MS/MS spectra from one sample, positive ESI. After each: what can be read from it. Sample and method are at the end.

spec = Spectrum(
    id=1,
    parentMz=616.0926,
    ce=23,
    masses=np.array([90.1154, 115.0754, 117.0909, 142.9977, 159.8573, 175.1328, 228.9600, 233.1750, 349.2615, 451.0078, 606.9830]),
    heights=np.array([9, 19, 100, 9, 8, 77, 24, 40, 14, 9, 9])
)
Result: Candidate ion formulas, none certain: C19H28N3O16P2+, score 0.85. Top candidate: [M+H]+ of C19H27N3O16P2. If C19H28N3O16P2+: fragment formulas: 451.0078 C17H13N2O9P2+, 175.1328 C9H19O3+, 142.9977 C5H3O5+, 117.0909 C6H13O2+, 115.0754 C6H11O2+. The spectrum may be mixed. Retention 159 s.

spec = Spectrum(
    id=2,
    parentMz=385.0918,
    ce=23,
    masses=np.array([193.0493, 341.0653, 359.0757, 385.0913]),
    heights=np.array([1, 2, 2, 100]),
    ion=["C10H9O4+", "C18H13O7+ (loss of C2H4O)", "C18H15O8+ (loss of C2H2)", "C20H17O8+ precursor"]
)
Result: [M+H]+ of C20H16O8; best candidate, uncertain: O=C1OCCOC(=O)c2ccc(cc2)C(=O)OCCOC(=O)c2ccc1cc2. (p = 0.63). Retention 159 s.
Chance of each structure for C20H16O8 [M+H]+: O=C1OCCOC(=O)c2ccc(cc2)C(=O)OCCOC(=O)c2ccc1cc2 (0.63) | O=C1OCCOC(=O)c2cccc(c2)C(=O)OCCOC(=O)c2cccc1c2 (0.05) | none of these (0.32)

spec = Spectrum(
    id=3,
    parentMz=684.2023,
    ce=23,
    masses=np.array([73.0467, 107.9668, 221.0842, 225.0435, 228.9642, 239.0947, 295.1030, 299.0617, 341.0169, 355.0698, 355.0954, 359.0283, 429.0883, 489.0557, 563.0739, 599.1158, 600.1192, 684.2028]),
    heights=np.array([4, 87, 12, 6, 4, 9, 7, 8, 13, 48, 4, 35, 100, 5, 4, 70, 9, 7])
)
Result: Reads as siloxane background ion. (p = 0.95). Retention 160 s.

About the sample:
Species: Homo sapiens
Acquired on: Thermo Orbitrap Exploris 240
Sample metadata: treatment: mock infection; material: cultured fibroblast cells; strain: HFF-hTERT fibroblasts; time: 72 hours post infection; sample source: Primary human fibroblast cells (HFF); chromatography: Reversed phase; Phenomenex Kinetex C18 (100 x 2.1mm,2.6um)
Data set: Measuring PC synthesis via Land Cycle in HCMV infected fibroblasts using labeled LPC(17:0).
